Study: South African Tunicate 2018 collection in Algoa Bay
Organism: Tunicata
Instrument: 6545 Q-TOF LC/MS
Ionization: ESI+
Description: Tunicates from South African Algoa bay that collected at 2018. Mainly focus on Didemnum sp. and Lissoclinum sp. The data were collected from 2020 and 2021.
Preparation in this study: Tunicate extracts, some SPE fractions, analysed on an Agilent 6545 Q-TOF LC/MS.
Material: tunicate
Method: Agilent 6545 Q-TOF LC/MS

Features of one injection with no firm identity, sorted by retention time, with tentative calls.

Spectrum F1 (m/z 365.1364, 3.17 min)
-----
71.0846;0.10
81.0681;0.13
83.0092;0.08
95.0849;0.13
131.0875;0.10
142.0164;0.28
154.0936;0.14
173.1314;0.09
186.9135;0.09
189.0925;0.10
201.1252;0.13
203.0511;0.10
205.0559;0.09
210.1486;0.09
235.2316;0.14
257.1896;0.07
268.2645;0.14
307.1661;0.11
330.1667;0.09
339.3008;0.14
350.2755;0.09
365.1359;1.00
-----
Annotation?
Low-mass fragments fit 95.0849 C7H11+, 71.0846 C5H11+.

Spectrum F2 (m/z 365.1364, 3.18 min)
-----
55.0544;0.94 C4H7+
57.0695;0.53 C4H9+
58.0647;0.43
59.0490;0.48 C3H7O+
67.0527;0.52
69.0691;0.62 C5H9+
79.0550;0.96 C6H7+
81.0708;1.00 C6H9+
82.0732;0.39
89.0592;0.34
91.0549;0.57 C7H7+
105.0340;0.78 C7H5O+
107.0846;0.59 C8H11+
121.0993;0.82
125.0704;0.71
131.0838;0.78
133.1014;0.60 C10H13+
140.0347;0.48
186.0164;0.82
193.0466;0.49 C8H10NaO4+
219.1580;0.60
249.8528;0.45
-----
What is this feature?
Best ion formula, uncertain: C20H22NaO5+. This scan alone may not settle the call.

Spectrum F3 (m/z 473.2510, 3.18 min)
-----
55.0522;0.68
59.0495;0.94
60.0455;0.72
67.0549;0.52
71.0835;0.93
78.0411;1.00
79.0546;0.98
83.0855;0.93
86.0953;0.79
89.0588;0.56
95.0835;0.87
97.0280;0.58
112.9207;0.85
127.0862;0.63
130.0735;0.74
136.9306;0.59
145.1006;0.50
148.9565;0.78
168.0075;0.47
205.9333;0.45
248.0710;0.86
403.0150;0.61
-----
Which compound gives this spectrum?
Low-mass fragments fit 145.1006 C11H13+, 89.0588 C4H9O2+, 83.0855 C6H11+, 79.0546 C6H7+, 67.0549 C5H7+, 59.0495 C3H7O+. Often a marker: 89.0588 (polyethylene glycol unit); isomers are possible.

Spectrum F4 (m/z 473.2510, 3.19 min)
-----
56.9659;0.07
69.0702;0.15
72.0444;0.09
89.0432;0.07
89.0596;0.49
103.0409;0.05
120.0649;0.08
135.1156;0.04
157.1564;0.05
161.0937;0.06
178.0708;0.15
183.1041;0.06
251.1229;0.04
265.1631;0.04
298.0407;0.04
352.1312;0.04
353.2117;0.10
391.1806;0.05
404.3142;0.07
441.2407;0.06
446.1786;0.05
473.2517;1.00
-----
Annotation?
Low-mass fragments fit 120.0649 C4H10NO3+, 89.0596 C4H9O2+, 72.0444 C3H6NO+, 69.0702 C5H9+. Often a marker: 89.0596 (polyethylene glycol unit); isomers are possible.

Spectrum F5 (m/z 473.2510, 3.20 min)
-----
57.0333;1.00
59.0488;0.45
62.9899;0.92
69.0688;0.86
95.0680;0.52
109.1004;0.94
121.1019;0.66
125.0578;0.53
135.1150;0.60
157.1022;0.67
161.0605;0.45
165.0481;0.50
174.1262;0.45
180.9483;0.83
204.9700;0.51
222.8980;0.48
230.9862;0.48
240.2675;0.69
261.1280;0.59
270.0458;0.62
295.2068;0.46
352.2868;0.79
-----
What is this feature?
Low-mass fragments fit 121.1019 C9H13+, 109.1004 C8H13+, 59.0488 C3H7O+, 57.0333 C3H5O+.

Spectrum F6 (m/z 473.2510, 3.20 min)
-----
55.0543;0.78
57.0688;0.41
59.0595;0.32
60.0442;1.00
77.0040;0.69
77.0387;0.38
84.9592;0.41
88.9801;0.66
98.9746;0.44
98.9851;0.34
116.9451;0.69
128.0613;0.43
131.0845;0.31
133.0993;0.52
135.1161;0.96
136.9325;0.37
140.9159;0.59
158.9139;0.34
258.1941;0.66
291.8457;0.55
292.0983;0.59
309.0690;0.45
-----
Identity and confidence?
Low-mass fragments fit 135.1161 C10H15+, 77.0387 C6H5+, 60.0442 C2H6NO+, 59.0595 C2H7N2+, 55.0543 C4H7+.

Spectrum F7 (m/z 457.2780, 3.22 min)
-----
57.0693;0.07 C4H9+
85.0641;0.10 C5H9O+
89.0600;0.11 C4H9O2+
91.0541;0.06 C7H7+
98.9828;0.12
107.0479;0.07
119.0830;0.08
121.1017;0.13 C9H13+
135.0795;0.07 C9H11O+
160.1254;0.09 C12H16+•
173.1290;0.09
173.9862;0.07
191.1401;0.15 C11H20NaO+
200.1171;0.07
232.0132;0.09
242.1297;0.08 C16H18O2+•
298.0788;0.07
313.1602;0.20
315.1917;0.10
320.1245;0.08
359.9546;0.08
457.2751;1.00 C22H42NaO8+ (precursor)
-----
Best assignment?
Best ion formula, uncertain: C22H42NaO8+. This scan alone may not settle the call.

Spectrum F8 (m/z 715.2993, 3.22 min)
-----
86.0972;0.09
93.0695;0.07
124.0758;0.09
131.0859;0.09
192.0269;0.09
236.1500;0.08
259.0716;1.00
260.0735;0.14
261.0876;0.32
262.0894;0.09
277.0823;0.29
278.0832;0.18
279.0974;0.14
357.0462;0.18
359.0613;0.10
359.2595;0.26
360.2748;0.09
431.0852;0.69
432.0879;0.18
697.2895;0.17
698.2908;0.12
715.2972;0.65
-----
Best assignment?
Ranked ion formulas (unconfirmed): C41H44N2NaO8+, score 0.16. Losses from the precursor: H2O to 697.2895. Low-mass fragments fit 131.0859 C10H11+, 124.0758 C7H10NO+, 93.0695 C7H9+, 86.0972 C5H12N+.

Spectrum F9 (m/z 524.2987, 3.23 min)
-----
57.0698;0.04
60.0439;0.06 C2H6NO+
67.0536;0.03
83.0857;0.03
88.0391;0.38 C3H6NO2+
89.0426;0.04
106.0495;0.30 C3H8NO3+
155.0094;0.27 C3H8O5P+
173.0204;0.07 C3H10O6P+
187.0924;0.03
189.1274;0.03
228.9903;0.03
262.2131;0.03
265.2521;0.15 C18H33O+
302.9475;0.03
339.2890;1.00 C21H39O3+
340.2922;0.40
341.2939;0.05
352.2839;0.04 C21H38NO3+
404.0294;0.05
419.2530;0.14
442.2263;0.03
-----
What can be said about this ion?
Tentatively the lipid LPS 18:1 (C24H46NO9P, [M+H]+).

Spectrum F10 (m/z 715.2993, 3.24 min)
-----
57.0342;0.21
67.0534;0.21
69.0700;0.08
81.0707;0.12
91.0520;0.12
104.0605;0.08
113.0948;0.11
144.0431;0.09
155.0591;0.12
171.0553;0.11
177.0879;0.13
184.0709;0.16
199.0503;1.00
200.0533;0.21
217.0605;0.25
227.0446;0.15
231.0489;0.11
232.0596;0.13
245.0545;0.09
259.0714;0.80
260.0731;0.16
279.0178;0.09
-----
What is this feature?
Low-mass fragments fit 81.0707 C6H9+, 69.0700 C5H9+, 67.0534 C5H7+, 57.0342 C3H5O+.

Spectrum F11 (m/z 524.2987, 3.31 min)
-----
55.0542;0.42 C4H7+
57.0341;0.19 C3H5O+
57.0694;0.20 C4H9+
60.0441;0.19 C2H6NO+
67.0552;0.14 C5H7+
69.0700;0.52 C5H9+
70.0281;0.16 C3H4NO+
81.0690;0.27 C6H9+
83.0861;0.34 C6H11+
88.0390;1.00 C3H6NO2+
95.0858;0.33 C7H11+
97.1007;0.21 C7H13+
98.9843;0.36 H4O4P+
106.0495;0.16 C3H8NO3+
109.0999;0.15
121.1021;0.18
125.0958;0.15 C8H13O+
126.0235;0.17
135.1162;0.39 C10H15+
155.0099;0.23 C3H8O5P+
173.0205;0.15 C3H10O6P+
339.2867;0.29
-----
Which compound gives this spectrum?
Likely the lipid LPS 18:1 (C24H46NO9P, [M+H]+).

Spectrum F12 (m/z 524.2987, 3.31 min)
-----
55.0182;0.13 C3H3O+
55.0543;0.75 C4H7+
57.0343;0.38 C3H5O+
57.0700;0.34 C4H9+
60.0445;0.43 C2H6NO+
67.0541;0.53 C5H7+
69.0703;0.52 C5H9+
70.0281;0.26 C3H4NO+
71.0859;0.16 C5H11+
77.0378;0.10 C6H5+
79.0545;0.12 C6H7+
81.0694;0.22 C6H9+
83.0854;0.46 C6H11+
88.0392;0.78 C3H6NO2+
93.0686;0.22
95.0849;0.51 C7H11+
96.0876;0.12
98.9836;1.00 H4O4P+
105.0681;0.10
107.0855;0.27 C8H11+
160.1180;0.10
189.1278;0.10 C13H17O+
-----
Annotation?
Tentatively the lipid LPS 18:1 (C24H46NO9P, [M+H]+).

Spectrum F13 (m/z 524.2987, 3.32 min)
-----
55.0542;0.31 C4H7+
57.0345;0.13
57.0706;0.10 C4H9+
60.0440;0.13 C2H6NO+
67.0539;0.36 C5H7+
69.0705;0.49 C5H9+
70.0277;0.11
83.0854;0.10 C6H11+
88.0393;1.00 C3H6NO2+
95.0850;0.35 C7H11+
96.0878;0.10
98.9837;0.46 H4O4P+
106.0496;0.09 C3H8NO3+
107.0838;0.20
111.1160;0.09 C8H15+
121.0996;0.14
123.1153;0.11
135.1164;0.10 C10H15+
155.0100;0.10 C3H8O5P+
171.1169;0.09 C13H15+
173.0190;0.15
339.2883;0.26 C21H39O3+
-----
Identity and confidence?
Likely the lipid LPS 18:1 (C24H46NO9P, [M+H]+).

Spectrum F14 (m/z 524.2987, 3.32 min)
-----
53.0394;0.11 C4H5+
55.0543;1.00 C4H7+
56.0496;0.11 C3H6N+
57.0334;0.28 C3H5O+
57.0696;0.30 C4H9+
67.0534;0.24 C5H7+
69.0697;0.91 C5H9+
70.0285;0.31 C3H4NO+
70.0724;0.11
75.0441;0.11 C3H7O2+
77.0380;0.12 C6H5+
79.0543;0.44 C6H7+
81.0685;0.35
82.0727;0.15
83.0854;0.18 C6H11+
88.0387;0.25 C3H6NO2+
93.0704;0.19 C7H9+
95.0869;0.12
97.0651;0.11 C6H9O+
98.9835;0.82 H4O4P+
107.0846;0.20 C8H11+
126.0215;0.23
-----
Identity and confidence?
Tentatively the lipid LPS 18:1 (C24H46NO9P, [M+H]+).

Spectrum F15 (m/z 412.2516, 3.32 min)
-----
57.0700;0.16 C4H9+
65.0388;0.12 C5H5+
67.0546;0.17 C5H7+
69.0690;0.19 C5H9+
81.0700;0.25 C6H9+
83.0852;0.12 C6H11+
87.0428;0.13
93.0688;0.34 C7H9+
95.0858;0.21 C7H11+
105.0693;0.13 C8H9+
107.0856;0.13 C8H11+
109.1005;0.10 C8H13+
111.0802;0.09 C7H11O+
111.1151;0.10
119.0850;1.00 C9H11+
121.1003;0.19 C9H13+
123.1164;0.09 C9H15+
126.0213;0.16 C2H8NO3S+
131.0843;0.09
133.1019;0.12 C10H13+
147.1171;0.10 C11H15+
231.0052;0.08
-----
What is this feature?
Best ion formula, uncertain: C22H38NO4S+.

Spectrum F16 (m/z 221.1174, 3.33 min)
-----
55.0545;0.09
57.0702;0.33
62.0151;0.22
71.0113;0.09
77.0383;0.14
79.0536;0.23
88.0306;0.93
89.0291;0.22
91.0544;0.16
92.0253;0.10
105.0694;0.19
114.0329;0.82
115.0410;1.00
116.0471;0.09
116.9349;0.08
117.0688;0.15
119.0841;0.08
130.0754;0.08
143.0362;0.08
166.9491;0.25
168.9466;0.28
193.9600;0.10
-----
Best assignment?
Best ion formula, uncertain: C13H17O3+. Some main peaks are unassigned, so the spectrum may be mixed.

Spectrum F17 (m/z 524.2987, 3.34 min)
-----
60.0439;0.07 C2H6NO+
61.0491;0.03
69.0706;0.07 C5H9+
88.0392;0.48 C3H6NO2+
97.1004;0.06 C7H13+
104.1060;0.03
106.0495;0.30 C3H8NO3+
121.0998;0.04
155.0114;0.19
156.0126;0.06
173.0212;0.07 C3H10O6P+
177.1619;0.03
242.0427;0.03
247.2417;0.04
265.2529;0.16 C18H33O+
266.2571;0.04
319.1877;0.03
339.2888;1.00 C21H39O3+
339.3454;0.03
340.2933;0.43
352.2849;0.09 C21H38NO3+
419.2577;0.08 C21H40O6P+
-----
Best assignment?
Likely the lipid LPS 18:1 (C24H46NO9P, [M+H]+).

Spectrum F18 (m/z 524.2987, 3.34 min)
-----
55.0545;0.15 C4H7+
57.0333;0.19 C3H5O+
57.0695;0.14 C4H9+
60.0441;0.34 C2H6NO+
67.0549;0.20 C5H7+
69.0698;0.31 C5H9+
71.0856;0.15 C5H11+
79.0547;0.16 C6H7+
81.0695;0.21 C6H9+
83.0853;0.22 C6H11+
88.0389;1.00 C3H6NO2+
95.0851;0.14 C7H11+
97.1020;0.25 C7H13+
98.9841;0.34 H4O4P+
106.0496;0.15 C3H8NO3+
111.0788;0.14
111.1163;0.15 C8H15+
135.1157;0.19
143.0842;0.14
155.0101;0.20 C3H8O5P+
339.2897;0.22 C21H39O3+
340.2941;0.20
-----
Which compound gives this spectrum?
Likely the lipid LPS 18:1 (C24H46NO9P, [M+H]+).

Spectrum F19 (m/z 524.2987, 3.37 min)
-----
55.0541;0.32 C4H7+
56.0493;0.13 C3H6N+
57.0335;0.33 C3H5O+
57.0698;0.10 C4H9+
60.0445;0.36 C2H6NO+
67.0547;0.45 C5H7+
69.0698;0.62 C5H9+
70.0287;0.31 C3H4NO+
70.0730;0.18
71.0721;0.11
71.0857;0.14 C5H11+
79.0547;0.22 C6H7+
81.0717;0.14
82.0716;0.11
83.0859;0.27 C6H11+
88.0401;0.56 C3H6NO2+
93.0685;0.16
95.0853;0.24 C7H11+
98.9832;1.00 H4O4P+
147.0765;0.11
154.0288;0.10
155.0084;0.10
-----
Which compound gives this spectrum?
Tentatively the lipid LPS 18:1 (C24H46NO9P, [M+H]+).

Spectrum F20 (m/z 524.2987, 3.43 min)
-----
55.0545;0.24 C4H7+
57.0328;0.20 C3H5O+
57.0694;0.30 C4H9+
60.0437;0.25 C2H6NO+
67.0540;0.17 C5H7+
69.0701;0.39 C5H9+
71.0843;0.29
81.0690;0.33 C6H9+
83.0853;0.34 C6H11+
88.0392;1.00 C3H6NO2+
89.0599;0.17 C4H9O2+
95.0858;0.21 C7H11+
97.1016;0.23 C7H13+
98.9831;0.52
106.0495;0.37 C3H8NO3+
109.1022;0.17
110.1042;0.14
121.1003;0.23 C9H13+
124.9991;0.18 C2H6O4P+
155.0103;0.28 C3H8O5P+
339.2878;0.44 C21H39O3+
340.2874;0.13
-----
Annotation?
Likely the lipid LPS 18:1 (C24H46NO9P, [M+H]+).

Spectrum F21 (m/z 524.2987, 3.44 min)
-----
73.0630;0.09
83.0852;0.10 C6H11+
88.0393;0.41 C3H6NO2+
89.0412;0.04
102.0552;0.14 C4H8NO2+
106.0496;0.43 C3H8NO3+
129.1239;0.04
135.1133;0.07
155.0099;0.29 C3H8O5P+
156.0146;0.04
162.0170;0.05 CH9NO6P+
173.0217;0.09 C3H10O6P+
173.1310;0.05
264.0862;0.05 C13H14NO5+
265.2548;0.07
321.1796;0.04
339.2891;1.00 C21H39O3+
340.2929;0.57
352.2871;0.07
419.2624;0.05
432.1859;0.09
508.3111;0.05
-----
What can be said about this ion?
Likely the lipid LPS 18:1 (C24H46NO9P, [M+H]+).

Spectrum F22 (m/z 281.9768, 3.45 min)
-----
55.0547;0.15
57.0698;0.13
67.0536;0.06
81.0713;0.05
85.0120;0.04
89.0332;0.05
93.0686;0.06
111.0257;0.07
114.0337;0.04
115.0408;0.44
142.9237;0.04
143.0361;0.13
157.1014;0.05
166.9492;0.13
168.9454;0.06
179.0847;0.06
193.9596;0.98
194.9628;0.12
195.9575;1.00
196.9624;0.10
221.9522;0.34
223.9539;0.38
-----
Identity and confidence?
Likely inorganic or metal-containing ion.
